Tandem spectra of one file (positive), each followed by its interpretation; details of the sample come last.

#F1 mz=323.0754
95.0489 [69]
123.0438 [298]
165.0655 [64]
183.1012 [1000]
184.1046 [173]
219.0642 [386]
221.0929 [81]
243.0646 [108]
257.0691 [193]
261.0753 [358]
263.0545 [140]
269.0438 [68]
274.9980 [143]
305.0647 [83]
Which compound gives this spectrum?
Ion C15H15O8+, likely [M+H]+ of C15H14O8; structure open. Eluted at 214 s.

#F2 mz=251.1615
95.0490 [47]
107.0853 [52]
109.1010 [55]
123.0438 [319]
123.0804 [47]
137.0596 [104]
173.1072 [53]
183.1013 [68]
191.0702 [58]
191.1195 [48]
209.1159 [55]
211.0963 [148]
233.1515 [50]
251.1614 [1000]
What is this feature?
Losses from the precursor: H2O to 233.1515, C3H6 to 209.1159. Small ions: 109.1010 C8H13+. Eluted at 226 s.

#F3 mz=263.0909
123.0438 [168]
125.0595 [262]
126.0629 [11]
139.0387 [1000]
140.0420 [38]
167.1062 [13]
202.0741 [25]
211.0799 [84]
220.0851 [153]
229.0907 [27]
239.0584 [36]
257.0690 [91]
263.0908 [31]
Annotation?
[M+H]+ of C14H14O5; a weak lead is violaceol-II, Cc1cc(O)c(Oc2cc(C)cc(O)c2O)c(O)c1 or something close to it. Likely class: Benzene and substituted derivatives. (p = 0.66). Eluted at 217 s.
Fragment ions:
  123.0438 C7H7O2+ (loss of C7H8O3)
  125.0595 C7H9O2+ (loss of C7H6O3)
  139.0387 C7H7O3+ (loss of C7H8O2)
  263.0908 C14H15O5+ (precursor)
Candidates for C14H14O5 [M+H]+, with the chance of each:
  violaceol i, Cc1cc(O)c(O)c(Oc2cc(C)cc(O)c2O)c1, p=0.22
  violaceol-II, Cc1cc(O)c(Oc2cc(C)cc(O)c2O)c(O)c1, p=0.17
  3-(2,3-dihydroxy-6-methylphenoxy)-4-methylbenzene-1,2-diol, Cc1ccc(O)c(O)c1Oc1c(C)ccc(O)c1O, p=0.05
  3-(2,3-dihydroxy-4-methylphenoxy)-6-methylbenzene-1,2-diol, Cc1ccc(Oc2ccc(C)c(O)c2O)c(O)c1O, p=0.03
  something else, p=0.53

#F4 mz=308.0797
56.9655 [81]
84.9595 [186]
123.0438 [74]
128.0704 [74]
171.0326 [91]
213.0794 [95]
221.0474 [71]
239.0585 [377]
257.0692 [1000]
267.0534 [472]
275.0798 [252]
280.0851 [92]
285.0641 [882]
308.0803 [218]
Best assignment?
Reads as metal adduct ion. (p = 0.58). Eluted at 218 s.

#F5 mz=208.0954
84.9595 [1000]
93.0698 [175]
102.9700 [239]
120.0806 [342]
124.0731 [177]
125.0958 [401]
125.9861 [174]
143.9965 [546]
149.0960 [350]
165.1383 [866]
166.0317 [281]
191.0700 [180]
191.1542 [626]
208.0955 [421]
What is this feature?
Ion formula probably C11H14NO3+. This spectrum alone may not be enough to confirm it. Eluted at 212 s.

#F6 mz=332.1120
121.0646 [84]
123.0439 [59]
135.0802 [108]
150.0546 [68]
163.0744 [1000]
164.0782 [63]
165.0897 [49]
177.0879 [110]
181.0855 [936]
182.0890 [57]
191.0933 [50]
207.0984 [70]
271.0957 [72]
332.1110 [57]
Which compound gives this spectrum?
Ion formula probably C17H18NO6+. (p = 0.77). Eluted at 230 s.
Fragment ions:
  121.0646 C8H9O+
  123.0439 C7H7O2+
  135.0802 C9H11O+ (loss of C8H7NO5)
  150.0546 C8H8NO2+ (loss of C9H10O4)
  163.0744 C10H11O2+ (loss of C7H7NO4)
  165.0897 C10H13O2+ (loss of C7H5NO4)
  181.0855 C10H13O3+ (loss of C7H5NO3)
  271.0957 C16H15O4+ (loss of CH3NO2)
  332.1110 C17H18NO6+ (precursor)

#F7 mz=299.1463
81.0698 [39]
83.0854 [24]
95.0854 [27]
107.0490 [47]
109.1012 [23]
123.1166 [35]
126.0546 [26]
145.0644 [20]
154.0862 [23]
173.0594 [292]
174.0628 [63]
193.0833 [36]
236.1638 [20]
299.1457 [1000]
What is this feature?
Ion formula probably C13H24NaO6+. Another ion of the same compound would help confirm this. Eluted at 228 s.

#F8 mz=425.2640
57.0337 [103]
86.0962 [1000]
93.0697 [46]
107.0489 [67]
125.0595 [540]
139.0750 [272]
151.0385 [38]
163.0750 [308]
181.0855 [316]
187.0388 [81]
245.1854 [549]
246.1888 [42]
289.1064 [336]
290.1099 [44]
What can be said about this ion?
Formula candidates: C22H37N2O6+ (score 0.49, explains 84%). Small ions: 125.0595 C7H9O2+, 107.0489 C7H7O+, 86.0962 C5H12N+, 57.0337 C3H5O+. Possible markers: 86.0962 (leucine or isoleucine immonium). Eluted at 226 s.

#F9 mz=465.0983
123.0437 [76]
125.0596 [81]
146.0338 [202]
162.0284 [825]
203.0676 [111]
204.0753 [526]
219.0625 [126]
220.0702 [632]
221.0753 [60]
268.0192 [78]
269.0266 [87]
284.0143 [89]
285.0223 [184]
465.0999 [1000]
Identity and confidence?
Formula candidates: C13H23N4NaO11P+ (score 0.12, explains 97%). Small ions: 125.0596 C7H9O2+, 123.0437 C7H7O2+. Eluted at 223 s.

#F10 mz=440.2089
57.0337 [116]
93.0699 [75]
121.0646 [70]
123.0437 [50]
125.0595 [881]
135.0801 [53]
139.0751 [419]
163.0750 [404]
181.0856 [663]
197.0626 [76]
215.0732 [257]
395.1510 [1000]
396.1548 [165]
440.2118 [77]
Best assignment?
Formula candidates: C22H34NO6S+ (score 0.64, explains 87%). If C22H34NO6S+: main product ions: 395.1510 C20H27O6S+, 215.0732 C10H15O3S+, 197.0626 C10H13O2S+, 181.0856 C10H13O3+, 163.0750 C10H11O2+, 139.0751 C8H11O2+, 135.0801 C9H11O+, 125.0595 C7H9O2+, 123.0437 C7H7O2+, 121.0646 C8H9O+, 93.0699 C7H9+, 57.0337 C3H5O+. Losses from the precursor: C2H7N to 395.1510. Eluted at 224 s.

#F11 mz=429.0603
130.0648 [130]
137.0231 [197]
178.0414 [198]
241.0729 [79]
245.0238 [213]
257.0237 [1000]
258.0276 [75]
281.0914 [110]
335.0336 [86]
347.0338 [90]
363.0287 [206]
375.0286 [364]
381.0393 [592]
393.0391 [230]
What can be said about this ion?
Reads as metal adduct ion. (p = 0.59). Eluted at 228 s.

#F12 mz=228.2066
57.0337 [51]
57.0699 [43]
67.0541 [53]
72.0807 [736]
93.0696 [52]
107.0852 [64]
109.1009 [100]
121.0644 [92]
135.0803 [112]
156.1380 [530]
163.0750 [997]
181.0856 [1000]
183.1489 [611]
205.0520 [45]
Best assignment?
The ion is C12H26N3O+. This scan alone may not settle the call. Some main peaks are unassigned, so the spectrum may be mixed. Eluted at 212 s.

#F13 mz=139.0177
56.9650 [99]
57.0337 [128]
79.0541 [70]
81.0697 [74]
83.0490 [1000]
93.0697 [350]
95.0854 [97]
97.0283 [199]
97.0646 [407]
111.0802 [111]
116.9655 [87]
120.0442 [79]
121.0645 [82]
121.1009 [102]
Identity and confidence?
Small ions: 57.0337 C3H5O+. Eluted at 226 s.

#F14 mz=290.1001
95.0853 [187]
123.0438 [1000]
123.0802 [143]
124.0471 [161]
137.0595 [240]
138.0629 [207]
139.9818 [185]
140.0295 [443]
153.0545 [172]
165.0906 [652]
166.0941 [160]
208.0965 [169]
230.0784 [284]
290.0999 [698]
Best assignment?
Ion formula probably C13H17NNaO5+. This scan alone may not settle the call. (p = 0.82). Eluted at 233 s.
Fragment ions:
  95.0853 C7H11+ (loss of C6H6NNaO5)
  123.0438 C7H7O2+ (loss of C6H10NNaO3)
  123.0802 C8H11O+ (loss of C5H6NNaO4)
  137.0595 C8H9O2+ (loss of C5H8NNaO3)
  153.0545 C8H9O3+ (loss of C5H8NNaO2)
  165.0906 C10H13O2+ (loss of C3H4NNaO3)
  208.0965 C11H14NO3+ (loss of C2H3NaO2)
  230.0784 C11H13NNaO3+ (loss of C2H4O2)
  290.0999 C13H17NNaO5+ (precursor)

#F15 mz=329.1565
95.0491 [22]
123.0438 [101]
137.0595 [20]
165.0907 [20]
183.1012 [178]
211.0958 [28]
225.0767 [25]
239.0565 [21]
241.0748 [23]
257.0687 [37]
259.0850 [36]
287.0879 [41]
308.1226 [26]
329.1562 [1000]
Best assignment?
Small ions: 137.0595 C8H9O2+, 123.0438 C7H7O2+, 95.0491 C6H7O+. Eluted at 214 s.

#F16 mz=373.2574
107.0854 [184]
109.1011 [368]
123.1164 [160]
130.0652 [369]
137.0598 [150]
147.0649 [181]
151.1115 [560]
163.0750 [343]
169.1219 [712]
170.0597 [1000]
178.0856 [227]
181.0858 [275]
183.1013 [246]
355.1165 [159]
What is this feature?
Ion formula probably C20H37O6+. (p = 0.76). Eluted at 236 s.
Fragment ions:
  107.0854 C8H11+
  109.1011 C8H13+
  123.1164 C9H15+
  137.0598 C8H9O2+
  147.0649 C6H11O4+
  151.1115 C10H15O+
  163.0750 C10H11O2+
  169.1219 C10H17O2+
  181.0858 C10H13O3+ (loss of C10H24O3)
  183.1013 C10H15O3+ (loss of C10H22O3)

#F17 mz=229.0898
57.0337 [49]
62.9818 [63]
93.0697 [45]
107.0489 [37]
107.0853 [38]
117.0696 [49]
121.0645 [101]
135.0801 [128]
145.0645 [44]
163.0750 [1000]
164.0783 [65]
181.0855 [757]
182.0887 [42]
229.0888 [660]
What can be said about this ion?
Ion C11H17O3S+, likely [M+H]+ of C11H16O3S; structure open. (p = 0.86). Eluted at 219 s.
Fragment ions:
  57.0337 C3H5O+ (loss of C8H12O2S)
  93.0697 C7H9+ (loss of C4H8O3S)
  117.0696 C9H9+ (loss of C2H8O3S)
  121.0645 C8H9O+ (loss of C3H8O2S)
  135.0801 C9H11O+ (loss of C2H6O2S)
  145.0645 C10H9O+ (loss of CH8O2S)
  163.0750 C10H11O2+ (loss of CH6OS)
  181.0855 C10H13O3+ (loss of CH4S)
  229.0888 C11H17O3S+ (precursor)

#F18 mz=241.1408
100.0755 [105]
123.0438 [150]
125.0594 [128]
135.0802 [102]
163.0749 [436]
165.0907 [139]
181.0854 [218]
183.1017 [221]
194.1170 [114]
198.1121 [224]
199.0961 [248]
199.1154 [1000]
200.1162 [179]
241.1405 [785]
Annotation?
Unknown. Eluted at 234 s.

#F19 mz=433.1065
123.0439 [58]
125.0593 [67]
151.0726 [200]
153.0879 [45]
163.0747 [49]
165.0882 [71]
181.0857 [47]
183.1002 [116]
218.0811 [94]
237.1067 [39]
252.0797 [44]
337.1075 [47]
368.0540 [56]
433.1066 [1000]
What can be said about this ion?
Ion formula probably C20H26KO6S+. Another ion of the same compound would help confirm this. Eluted at 223 s.

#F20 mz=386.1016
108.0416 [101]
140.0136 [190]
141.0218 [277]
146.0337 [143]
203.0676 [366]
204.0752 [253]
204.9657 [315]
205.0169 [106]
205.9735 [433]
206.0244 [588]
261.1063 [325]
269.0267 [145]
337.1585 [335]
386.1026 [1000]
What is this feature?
Ion formula probably C18H21NNaO5S+. (p = 0.53). Eluted at 229 s.
Fragment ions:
  108.0416 C4H7NNaO+
  141.0218 C3H9O4S+
  146.0337 C7H7NaO2+•
  203.0676 C10H12NaO3+ (loss of C8H9NO2S)
  204.0752 C10H13NaO3+•
  205.0169 C7H9O5S+ (loss of C11H12NNa)
  206.0244 C8H9NNaO2S+ (loss of C10H12O3)
  269.0267 C15H9O3S+ (loss of C3H12NNaO2)
  386.1026 C18H21NNaO5S+ (precursor)

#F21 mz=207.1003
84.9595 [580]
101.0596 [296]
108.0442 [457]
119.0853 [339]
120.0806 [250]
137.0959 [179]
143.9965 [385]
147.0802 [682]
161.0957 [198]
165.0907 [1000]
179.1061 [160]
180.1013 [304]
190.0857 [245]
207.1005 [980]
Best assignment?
Losses from the precursor: CO to 179.1061, C2H2O to 165.0907, CH2O2 to 161.0957, C2H4O2 to 147.0802. Small ions: 137.0959 C9H13O+, 119.0853 C9H11+, 101.0596 C5H9O2+. Eluted at 222 s.

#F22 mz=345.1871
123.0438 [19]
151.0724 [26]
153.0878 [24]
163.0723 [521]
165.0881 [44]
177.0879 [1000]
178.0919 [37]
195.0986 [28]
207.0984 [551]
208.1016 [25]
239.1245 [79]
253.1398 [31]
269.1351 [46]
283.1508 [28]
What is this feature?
Ion formula probably C15H30NaO7+. Another ion of the same compound would help confirm this. (p = 0.50). Eluted at 230 s.
Fragment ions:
  165.0881 C8H14NaO2+ (loss of C7H16O5)
  239.1245 C11H20NaO4+ (loss of C4H10O3)
  269.1351 C12H22NaO5+ (loss of C3H8O2)

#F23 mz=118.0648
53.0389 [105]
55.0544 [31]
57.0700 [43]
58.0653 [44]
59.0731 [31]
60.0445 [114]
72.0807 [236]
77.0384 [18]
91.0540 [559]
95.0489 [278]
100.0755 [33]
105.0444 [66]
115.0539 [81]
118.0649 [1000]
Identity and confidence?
The ion is C8H8N+. Eluted at 224 s.

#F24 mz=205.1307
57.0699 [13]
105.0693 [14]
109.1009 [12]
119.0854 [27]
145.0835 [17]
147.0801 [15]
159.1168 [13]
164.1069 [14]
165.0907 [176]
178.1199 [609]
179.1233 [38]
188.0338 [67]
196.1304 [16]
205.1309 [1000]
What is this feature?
Ion formula probably C10H18N2NaO+. (p = 0.84). Eluted at 213 s.
Fragment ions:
  119.0854 C9H11+ (loss of CH7N2NaO)
  178.1199 C9H17NNaO+ (loss of HCN)
  205.1309 C10H18N2NaO+ (precursor)

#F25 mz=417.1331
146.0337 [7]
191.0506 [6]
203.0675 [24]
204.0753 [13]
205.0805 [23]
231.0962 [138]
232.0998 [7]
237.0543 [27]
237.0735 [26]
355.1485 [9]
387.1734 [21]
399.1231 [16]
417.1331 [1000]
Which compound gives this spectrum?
Ion formula probably C20H26NaO6S+. Another ion of the same compound would help confirm this. Eluted at 233 s.

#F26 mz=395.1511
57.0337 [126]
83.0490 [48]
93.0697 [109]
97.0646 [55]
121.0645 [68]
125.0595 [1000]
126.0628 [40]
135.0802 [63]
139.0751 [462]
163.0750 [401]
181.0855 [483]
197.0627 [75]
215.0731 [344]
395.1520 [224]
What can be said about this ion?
Ion formula probably C20H27O6S+. Another ion of the same compound would help confirm this. (p = 0.83). Eluted at 234 s.
Fragment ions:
  57.0337 C3H5O+
  83.0490 C5H7O+
  93.0697 C7H9+
  97.0646 C6H9O+
  121.0645 C8H9O+
  125.0595 C7H9O2+
  135.0802 C9H11O+
  139.0751 C8H11O2+
  163.0750 C10H11O2+
  181.0855 C10H13O3+
  197.0627 C10H13O2S+ (loss of C10H14O4)
  215.0731 C10H15O3S+ (loss of C10H12O3)
  395.1520 C20H27O6S+ (precursor)

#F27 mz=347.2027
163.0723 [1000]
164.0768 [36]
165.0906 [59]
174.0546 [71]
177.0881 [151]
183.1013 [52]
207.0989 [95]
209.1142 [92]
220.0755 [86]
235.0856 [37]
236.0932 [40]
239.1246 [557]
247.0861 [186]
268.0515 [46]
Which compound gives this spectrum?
[M+H]+ of C13H26N6O5; best candidate, uncertain: COCNc1nc(N(COC)COC)nc(N(COC)COC)n1. (p = 0.66). Eluted at 227 s.
Fragment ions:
  163.0723 C6H7N6+ (loss of C7H20O5)
  174.0546 C10H8NO2+ (loss of C3H19N5O3)
  177.0881 C7H9N6+ (loss of C6H18O5)
Candidates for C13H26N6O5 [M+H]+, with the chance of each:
  COCNc1nc(N(COC)COC)nc(N(COC)COC)n1, p=0.66
  something else, p=0.34

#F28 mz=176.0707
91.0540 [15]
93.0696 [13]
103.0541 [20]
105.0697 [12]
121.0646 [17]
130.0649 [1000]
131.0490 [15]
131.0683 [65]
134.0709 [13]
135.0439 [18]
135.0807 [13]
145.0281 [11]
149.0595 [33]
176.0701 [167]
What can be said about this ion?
Likely Indole-3-acetic acid, O=C(O)Cc1c[nH]c2ccccc12 (C10H9NO2, [M+H]+). Likely class: Indoles and derivatives. (p = 0.76). Eluted at 213 s.
Fragment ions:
  130.0649 C9H8N+ indolylmethyl (quinolinium)
  176.0701 C10H10NO2+ (precursor)
Candidates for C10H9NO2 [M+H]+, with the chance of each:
  Indole-3-acetic acid, O=C(O)Cc1c[nH]c2ccccc12, p=0.76
  something else, p=0.24

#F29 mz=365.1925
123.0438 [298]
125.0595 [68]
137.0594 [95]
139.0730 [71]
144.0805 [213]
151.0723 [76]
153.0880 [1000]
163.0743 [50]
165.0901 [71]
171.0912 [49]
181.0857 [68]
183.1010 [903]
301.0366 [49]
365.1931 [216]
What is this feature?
Ion formula probably C18H30NaO6+. This scan alone may not settle the call. (p = 0.72). Eluted at 225 s.
Fragment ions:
  123.0438 C7H7O2+
  125.0595 C7H9O2+
  137.0594 C8H9O2+
  139.0730 C6H12NaO2+
  151.0723 C7H12NaO2+
  153.0880 C7H14NaO2+
  163.0743 C10H11O2+
  165.0901 C10H13O2+
  181.0857 C10H13O3+ (loss of C8H17NaO3)
  183.1010 C10H15O3+ (loss of C8H15NaO3)
  365.1931 C18H30NaO6+ (precursor)

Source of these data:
Organism or sample type: Alternaria
Instrument: Q Exactive
Time: 3 weeks
Material: fungal culture extract
Extract: ethyl acetate
Method: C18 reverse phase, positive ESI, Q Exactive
Project: Chemical and Genetic Fungal Diversity
Keywords: LCMS, ALTERNARIA
